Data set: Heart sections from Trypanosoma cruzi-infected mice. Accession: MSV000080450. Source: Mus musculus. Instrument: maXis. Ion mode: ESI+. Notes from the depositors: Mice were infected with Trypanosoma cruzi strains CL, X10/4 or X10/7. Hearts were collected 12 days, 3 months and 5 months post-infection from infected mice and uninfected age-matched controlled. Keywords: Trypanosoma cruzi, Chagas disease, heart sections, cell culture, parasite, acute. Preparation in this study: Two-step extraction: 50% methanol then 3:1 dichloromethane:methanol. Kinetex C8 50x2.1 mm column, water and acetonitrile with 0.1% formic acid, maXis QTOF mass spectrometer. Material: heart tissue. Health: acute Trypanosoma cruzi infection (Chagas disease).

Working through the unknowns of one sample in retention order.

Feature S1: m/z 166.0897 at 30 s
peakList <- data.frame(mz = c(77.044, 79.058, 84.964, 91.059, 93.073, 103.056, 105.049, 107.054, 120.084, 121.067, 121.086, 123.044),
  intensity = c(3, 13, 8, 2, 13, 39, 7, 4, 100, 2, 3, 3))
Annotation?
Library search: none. Ranked ion formulas (unconfirmed): C6H16NO2S+ (55% of fragment height). If right, neutral C6H15NO2S, [M+H]+. Under C6H16NO2S+: fragment formulas: 120.084 C5H14NS+, 103.056 C5H11S+. Precursor loses CH2O2 to 120.084.

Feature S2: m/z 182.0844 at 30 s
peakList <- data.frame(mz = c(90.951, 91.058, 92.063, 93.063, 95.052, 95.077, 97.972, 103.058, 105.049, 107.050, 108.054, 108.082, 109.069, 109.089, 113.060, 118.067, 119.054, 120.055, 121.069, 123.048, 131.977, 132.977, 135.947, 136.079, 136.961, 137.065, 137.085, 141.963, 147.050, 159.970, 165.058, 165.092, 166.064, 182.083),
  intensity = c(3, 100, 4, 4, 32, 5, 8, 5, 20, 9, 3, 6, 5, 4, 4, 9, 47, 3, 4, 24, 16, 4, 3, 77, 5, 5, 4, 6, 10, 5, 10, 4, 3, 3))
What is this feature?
Ion C6H16NO3S+, likely [M+H]+ of C6H15NO3S; structure open. This scan alone may not settle the call.
Peak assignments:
  182.083 C6H16NO3S+ (precursor)
  165.058 C6H13O3S+ (loss of NH3)
  136.079 C5H14NOS+ (loss of CH2O2)
  123.048 C4H11O2S+ (loss of C2H5NO)
  121.069 C5H13OS+ (loss of CH3NO2)
  119.054 C5H11OS+ (loss of CH5NO2)
  118.067 C5H12NS+ (loss of CH2O2 + H2O)
  113.060 C6H9O2+ (loss of H7NOS)
  103.058 C5H11S+ (loss of CH5NO3)
  91.058 C4H11S+ (loss of C2H5NO3)

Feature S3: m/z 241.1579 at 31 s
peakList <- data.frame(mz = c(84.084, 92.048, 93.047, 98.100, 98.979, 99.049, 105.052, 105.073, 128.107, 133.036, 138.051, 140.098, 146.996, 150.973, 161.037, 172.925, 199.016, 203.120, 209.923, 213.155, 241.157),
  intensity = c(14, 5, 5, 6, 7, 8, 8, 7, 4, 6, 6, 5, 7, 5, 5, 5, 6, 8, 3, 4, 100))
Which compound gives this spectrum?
Best ion formula, uncertain: C12H21N2O3+. This scan alone may not settle the call.

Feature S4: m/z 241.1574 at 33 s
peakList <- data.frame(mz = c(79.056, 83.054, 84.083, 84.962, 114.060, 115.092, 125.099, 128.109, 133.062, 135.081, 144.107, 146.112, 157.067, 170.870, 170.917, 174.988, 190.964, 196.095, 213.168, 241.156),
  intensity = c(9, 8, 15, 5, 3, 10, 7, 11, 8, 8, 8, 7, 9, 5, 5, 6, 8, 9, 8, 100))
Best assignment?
Best ion formula, uncertain: C12H21N2O3+. This scan alone may not settle the call.

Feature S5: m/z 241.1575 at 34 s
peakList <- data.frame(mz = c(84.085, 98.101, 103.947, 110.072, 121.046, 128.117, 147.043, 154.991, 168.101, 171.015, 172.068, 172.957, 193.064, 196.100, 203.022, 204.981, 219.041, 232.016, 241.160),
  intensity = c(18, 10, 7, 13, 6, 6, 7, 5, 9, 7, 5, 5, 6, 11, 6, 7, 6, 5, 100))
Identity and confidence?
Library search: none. No confident formula. Precursor loses C2H7N to 196.100.

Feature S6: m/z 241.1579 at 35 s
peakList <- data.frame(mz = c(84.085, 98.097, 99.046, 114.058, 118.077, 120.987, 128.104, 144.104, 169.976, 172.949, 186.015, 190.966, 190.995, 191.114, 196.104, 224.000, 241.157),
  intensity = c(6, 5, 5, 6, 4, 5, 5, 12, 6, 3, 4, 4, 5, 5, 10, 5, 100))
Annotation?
Best ion formula, uncertain: C12H21N2O3+. This scan alone may not settle the call.

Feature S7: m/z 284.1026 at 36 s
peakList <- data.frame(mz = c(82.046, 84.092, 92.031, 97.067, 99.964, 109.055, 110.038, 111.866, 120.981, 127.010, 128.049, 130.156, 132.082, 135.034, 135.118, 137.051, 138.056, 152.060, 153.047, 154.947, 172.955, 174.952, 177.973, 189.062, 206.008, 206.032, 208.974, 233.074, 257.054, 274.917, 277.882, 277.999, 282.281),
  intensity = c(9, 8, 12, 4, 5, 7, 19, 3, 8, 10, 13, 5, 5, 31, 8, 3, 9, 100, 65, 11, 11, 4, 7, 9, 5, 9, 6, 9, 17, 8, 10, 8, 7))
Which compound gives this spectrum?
The ion is C10H14N5O5+. This scan alone may not settle the call. Much of the strong signal is not assigned to this ion.

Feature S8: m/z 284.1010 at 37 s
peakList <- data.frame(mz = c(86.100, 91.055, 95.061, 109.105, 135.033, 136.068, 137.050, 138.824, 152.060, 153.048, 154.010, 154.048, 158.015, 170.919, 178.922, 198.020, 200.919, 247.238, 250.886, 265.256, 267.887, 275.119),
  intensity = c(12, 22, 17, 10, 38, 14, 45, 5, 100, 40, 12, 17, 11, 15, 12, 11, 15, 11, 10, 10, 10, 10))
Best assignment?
The ion is C10H14N5O5+. This scan alone may not settle the call. Much of the strong signal is not assigned to this ion.

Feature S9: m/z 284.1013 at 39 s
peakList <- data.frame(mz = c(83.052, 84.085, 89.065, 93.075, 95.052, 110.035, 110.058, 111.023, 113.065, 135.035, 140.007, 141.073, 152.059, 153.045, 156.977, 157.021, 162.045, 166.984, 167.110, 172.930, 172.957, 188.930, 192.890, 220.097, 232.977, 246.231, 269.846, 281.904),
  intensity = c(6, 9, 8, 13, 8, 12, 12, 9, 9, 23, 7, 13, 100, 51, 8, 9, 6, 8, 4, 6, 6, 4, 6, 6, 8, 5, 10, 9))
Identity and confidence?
Ion C10H14N5O5+, likely [M+H]+ of C10H13N5O5; structure open. Class: Purine nucleosides.
Structure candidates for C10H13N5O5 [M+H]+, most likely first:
  Guanosine, Nc1nc2c(ncn2C2OC(CO)C(O)C2O)c(=O)[nH]1 (0.26)
  Crotonoside, Nc1nc(O)nc2c1ncn2C1OC(CO)C(O)C1O (0.03)
  7-beta-Ribofuranosylguanine, Nc1nc2ncn(C3OC(CO)C(O)C3O)c2c(=O)[nH]1 (0.03)
  not listed (0.68)
Peak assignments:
  110.035 C4H4N3O+ (loss of C6H10N2O4)

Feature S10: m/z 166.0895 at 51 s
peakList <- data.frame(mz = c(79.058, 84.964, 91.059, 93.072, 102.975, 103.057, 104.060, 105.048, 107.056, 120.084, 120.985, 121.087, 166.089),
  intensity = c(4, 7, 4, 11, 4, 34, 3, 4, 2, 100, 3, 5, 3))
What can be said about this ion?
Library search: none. Ranked ion formulas (unconfirmed): C6H16NO2S+ (48% of fragment height). If right, neutral C6H15NO2S, [M+H]+. Under C6H16NO2S+: peaks explained: 120.084 C5H14NS+, 103.057 C5H11S+. Precursor loses CH2O2 to 120.084.

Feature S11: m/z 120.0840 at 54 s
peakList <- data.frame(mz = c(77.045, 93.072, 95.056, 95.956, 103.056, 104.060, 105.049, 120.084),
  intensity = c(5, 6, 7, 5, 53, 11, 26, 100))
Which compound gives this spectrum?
The ion is C5H14NS+. This scan alone may not settle the call.
Peak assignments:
  120.084 C5H14NS+ (precursor)
  103.056 C5H11S+ (loss of NH3)

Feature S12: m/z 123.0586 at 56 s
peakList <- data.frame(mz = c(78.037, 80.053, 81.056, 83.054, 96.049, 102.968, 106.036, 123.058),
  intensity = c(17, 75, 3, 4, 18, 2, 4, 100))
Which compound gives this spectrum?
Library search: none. No confident formula. Precursor loses HCN to 96.049, HNCO to 80.053, CH3NO to 78.037.

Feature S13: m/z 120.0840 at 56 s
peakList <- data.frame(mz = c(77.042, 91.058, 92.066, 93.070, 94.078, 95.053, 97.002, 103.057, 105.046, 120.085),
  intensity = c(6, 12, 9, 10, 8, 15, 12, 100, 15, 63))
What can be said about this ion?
The ion is C5H14NS+. This scan alone may not settle the call.
Peak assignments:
  120.085 C5H14NS+ (precursor)
  103.057 C5H11S+ (loss of NH3)
  91.058 C4H11S+ (loss of CH3N)
  77.042 C3H9S+ (loss of C2H5N)

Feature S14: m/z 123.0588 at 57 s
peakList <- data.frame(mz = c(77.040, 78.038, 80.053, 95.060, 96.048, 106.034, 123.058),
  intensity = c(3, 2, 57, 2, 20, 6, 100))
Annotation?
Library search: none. No confident formula. Precursor loses HCN to 96.048, HNCO to 80.053.

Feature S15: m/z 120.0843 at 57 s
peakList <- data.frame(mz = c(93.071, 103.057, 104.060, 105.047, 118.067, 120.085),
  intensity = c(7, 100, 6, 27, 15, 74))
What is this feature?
The ion is C5H14NS+. This scan alone may not settle the call.
Peak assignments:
  120.085 C5H14NS+ (precursor)
  103.057 C5H11S+ (loss of NH3)
